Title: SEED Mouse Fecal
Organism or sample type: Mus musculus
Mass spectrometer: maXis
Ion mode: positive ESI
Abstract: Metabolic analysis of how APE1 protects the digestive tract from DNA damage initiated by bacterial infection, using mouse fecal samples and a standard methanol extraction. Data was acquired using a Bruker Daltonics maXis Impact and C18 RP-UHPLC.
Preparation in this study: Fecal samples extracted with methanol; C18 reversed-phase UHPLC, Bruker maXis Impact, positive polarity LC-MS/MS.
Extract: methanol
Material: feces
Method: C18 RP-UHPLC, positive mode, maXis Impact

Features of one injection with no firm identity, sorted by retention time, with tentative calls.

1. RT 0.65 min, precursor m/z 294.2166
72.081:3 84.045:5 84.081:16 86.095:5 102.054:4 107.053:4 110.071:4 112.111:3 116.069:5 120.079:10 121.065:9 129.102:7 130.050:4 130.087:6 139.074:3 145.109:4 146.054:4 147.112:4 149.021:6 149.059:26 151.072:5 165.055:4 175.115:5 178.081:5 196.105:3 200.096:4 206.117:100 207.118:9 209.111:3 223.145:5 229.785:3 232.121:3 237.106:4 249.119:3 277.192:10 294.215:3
Ion formula probably C16H28N3O2+. This scan alone may not settle the call.
Possible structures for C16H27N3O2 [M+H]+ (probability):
0.06 NCCCCNCCCNC(=O)CCc1ccc(O)cc1 (in silico)
0.04 NCCCNCCCCNC(=O)CCc1ccc(O)cc1 (in silico)
0.90 not listed

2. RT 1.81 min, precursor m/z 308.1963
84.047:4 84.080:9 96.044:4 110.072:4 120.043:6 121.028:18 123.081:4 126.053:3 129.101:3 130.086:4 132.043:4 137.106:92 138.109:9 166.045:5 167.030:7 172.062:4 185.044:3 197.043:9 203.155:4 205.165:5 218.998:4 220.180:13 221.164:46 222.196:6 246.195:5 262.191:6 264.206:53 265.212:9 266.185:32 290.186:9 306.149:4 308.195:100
Ion C16H26N3O3+, likely [M+H]+ of C16H25N3O3; structure open. Class: Carboxylic acids and derivatives. This scan alone may not settle the call.

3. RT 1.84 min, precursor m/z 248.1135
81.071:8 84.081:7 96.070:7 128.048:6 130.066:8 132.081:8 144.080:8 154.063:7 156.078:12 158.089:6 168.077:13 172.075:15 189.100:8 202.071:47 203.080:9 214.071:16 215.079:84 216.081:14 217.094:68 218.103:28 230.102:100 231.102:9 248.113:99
Ion C11H14N5O2+, likely [M+H]+ of C11H13N5O2; structure open. This scan alone may not settle the call.
Possible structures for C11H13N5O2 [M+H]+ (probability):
0.12 CC(CO)c1cn2c3nc[nH]c3c(=O)n(C)c2n1 (in silico)
0.88 not listed

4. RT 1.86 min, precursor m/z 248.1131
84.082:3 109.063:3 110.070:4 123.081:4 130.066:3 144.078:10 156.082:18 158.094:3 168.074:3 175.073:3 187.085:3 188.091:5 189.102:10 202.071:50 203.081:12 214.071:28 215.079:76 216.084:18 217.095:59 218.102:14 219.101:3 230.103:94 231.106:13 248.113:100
Ion C11H14N5O2+, likely [M+H]+ of C11H13N5O2; structure open. This scan alone may not settle the call.
Possible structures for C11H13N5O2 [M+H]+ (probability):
0.11 CC(CO)c1cn2c3nc[nH]c3c(=O)n(C)c2n1 (in silico)
0.89 not listed

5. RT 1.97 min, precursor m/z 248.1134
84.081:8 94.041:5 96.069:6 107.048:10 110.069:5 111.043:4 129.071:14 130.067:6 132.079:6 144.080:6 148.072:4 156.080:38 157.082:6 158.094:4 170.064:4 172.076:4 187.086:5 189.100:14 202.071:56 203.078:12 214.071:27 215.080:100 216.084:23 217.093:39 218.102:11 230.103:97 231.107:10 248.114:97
Ion C11H14N5O2+, likely [M+H]+ of C11H13N5O2; structure open. This scan alone may not settle the call.
Possible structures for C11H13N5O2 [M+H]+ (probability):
0.11 CC(CO)c1cn2c3nc[nH]c3c(=O)n(C)c2n1 (in silico)
0.89 not listed

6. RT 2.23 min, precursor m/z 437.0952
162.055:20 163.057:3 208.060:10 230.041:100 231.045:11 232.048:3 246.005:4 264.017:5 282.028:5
Assigned ions: 230.041 C10H9NNaO4+, 208.060 C10H10NO4+, 162.055 C9H8NO2+. Ion formula probably C20H18N2NaO8+.

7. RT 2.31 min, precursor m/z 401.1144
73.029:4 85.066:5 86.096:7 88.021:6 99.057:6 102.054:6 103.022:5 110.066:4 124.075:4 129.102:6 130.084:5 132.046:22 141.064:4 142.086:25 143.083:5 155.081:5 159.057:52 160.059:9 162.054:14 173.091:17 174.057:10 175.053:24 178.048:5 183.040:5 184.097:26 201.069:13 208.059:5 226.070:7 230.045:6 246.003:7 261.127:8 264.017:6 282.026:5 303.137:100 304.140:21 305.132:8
Peaks explained: 303.137 C13H23N2O4S+, 184.097 C9H14NO3+, 142.086 C7H12NO2+. [M+H]+ of C13H25N2O8PS; best candidate, uncertain: S-acetylphosphopantotheine, CC(=O)SCCNC(=O)CCNC(=O)C(O)C(C)(C)COP(=O)(O)O. Class: Carboxylic acids and derivatives.
Possible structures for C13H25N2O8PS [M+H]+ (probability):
0.66 S-acetylphosphopantotheine, CC(=O)SCCNC(=O)CCNC(=O)C(O)C(C)(C)COP(=O)(O)O
0.34 not listed

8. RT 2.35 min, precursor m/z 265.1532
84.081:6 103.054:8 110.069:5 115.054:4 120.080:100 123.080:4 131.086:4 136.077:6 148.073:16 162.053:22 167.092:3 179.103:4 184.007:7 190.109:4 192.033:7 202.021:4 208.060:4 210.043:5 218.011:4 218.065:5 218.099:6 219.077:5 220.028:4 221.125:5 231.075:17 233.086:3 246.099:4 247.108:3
Fragments: 162.053 C9H8NO2+, 120.080 C8H10N+. Ion C14H21N2O3+, likely [M+H]+ of C14H20N2O3; structure open. Class: Carboxylic acids and derivatives.
Possible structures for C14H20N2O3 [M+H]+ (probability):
0.15 Phenylalanylvaline, CC(C)C(NC(=O)C(N)Cc1ccccc1)C(=O)O
0.85 not listed

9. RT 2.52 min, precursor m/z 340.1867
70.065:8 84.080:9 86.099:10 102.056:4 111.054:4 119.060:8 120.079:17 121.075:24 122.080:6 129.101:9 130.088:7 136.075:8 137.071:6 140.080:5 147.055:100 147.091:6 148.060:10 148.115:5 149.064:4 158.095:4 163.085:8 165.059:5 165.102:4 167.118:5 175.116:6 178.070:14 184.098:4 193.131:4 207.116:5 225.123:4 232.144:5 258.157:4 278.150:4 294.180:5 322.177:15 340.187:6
Ion C16H26N3O5+, likely [M+H]+ of C16H25N3O5; structure open. This scan alone may not settle the call.

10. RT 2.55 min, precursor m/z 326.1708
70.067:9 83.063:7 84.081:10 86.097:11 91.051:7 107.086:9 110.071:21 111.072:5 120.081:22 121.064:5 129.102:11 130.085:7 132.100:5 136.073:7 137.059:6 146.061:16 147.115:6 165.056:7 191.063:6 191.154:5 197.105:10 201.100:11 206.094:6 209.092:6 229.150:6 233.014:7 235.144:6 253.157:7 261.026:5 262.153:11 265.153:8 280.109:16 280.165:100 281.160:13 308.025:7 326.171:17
Ion C15H24N3O5+, likely [M+H]+ of C15H23N3O5; structure open. Class: Carboxylic acids and derivatives. This scan alone may not settle the call.
Possible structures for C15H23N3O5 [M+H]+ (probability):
0.14 O=C(O)CCCCCCCC(=O)NC(Cc1cnc[nH]1)C(=O)O (in silico)
0.86 not listed

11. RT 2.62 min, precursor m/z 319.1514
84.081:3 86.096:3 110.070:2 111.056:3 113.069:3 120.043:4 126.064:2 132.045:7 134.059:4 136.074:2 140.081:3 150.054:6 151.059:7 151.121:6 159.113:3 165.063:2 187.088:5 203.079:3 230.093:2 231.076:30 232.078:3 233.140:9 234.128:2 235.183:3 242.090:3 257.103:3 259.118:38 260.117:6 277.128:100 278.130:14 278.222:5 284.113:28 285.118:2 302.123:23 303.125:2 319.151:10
Ion formula probably C14H19N6O3+. This scan alone may not settle the call.

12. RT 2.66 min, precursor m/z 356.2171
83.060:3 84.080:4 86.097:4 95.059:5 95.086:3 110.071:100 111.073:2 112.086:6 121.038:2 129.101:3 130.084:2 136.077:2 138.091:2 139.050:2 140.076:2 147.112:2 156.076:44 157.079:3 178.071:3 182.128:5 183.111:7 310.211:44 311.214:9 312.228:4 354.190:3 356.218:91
Ion C17H30N3O5+, likely [M+H]+ of C17H29N3O5; structure open. Class: Carboxylic acids and derivatives. This scan alone may not settle the call.

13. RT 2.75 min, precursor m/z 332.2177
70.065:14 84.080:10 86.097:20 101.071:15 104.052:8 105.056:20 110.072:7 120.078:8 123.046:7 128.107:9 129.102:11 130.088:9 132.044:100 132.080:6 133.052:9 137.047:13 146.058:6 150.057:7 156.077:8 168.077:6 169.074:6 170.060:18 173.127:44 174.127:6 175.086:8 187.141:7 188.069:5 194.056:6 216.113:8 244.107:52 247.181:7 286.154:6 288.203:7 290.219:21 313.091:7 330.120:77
Main product ions: 173.127 C8H17N2O2+, 132.044 C8H6NO+, 86.097 C5H12N+. Ion formula probably C15H30N3O5+.

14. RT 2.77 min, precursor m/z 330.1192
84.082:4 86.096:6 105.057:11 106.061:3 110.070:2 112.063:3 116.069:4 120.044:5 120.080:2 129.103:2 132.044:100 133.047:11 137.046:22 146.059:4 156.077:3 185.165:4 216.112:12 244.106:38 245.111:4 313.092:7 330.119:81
Ion formula probably C15H16N5O4+. This scan alone may not settle the call.

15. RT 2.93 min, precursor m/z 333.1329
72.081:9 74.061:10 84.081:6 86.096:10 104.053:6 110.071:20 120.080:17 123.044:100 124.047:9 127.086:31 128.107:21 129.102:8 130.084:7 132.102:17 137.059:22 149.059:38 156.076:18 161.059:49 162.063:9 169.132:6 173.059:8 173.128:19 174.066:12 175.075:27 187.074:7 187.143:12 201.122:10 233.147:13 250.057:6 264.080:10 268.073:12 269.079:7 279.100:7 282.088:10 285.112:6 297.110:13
Tentative formulas, best first: C19H17N4O2+ 0.09. Neutral losses: 2 H2O to 297.110. By mass alone: 86.096 C5H12N+, 74.061 C3H8NO+, 72.081 C4H10N+.

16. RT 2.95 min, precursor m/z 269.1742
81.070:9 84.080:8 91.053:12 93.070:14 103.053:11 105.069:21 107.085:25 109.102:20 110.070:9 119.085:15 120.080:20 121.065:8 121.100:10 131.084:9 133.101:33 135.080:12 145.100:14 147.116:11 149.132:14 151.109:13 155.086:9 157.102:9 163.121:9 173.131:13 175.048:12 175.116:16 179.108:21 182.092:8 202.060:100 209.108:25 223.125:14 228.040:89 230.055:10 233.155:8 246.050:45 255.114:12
By mass alone: 133.101 C10H13+, 119.085 C9H11+, 109.102 C8H13+.
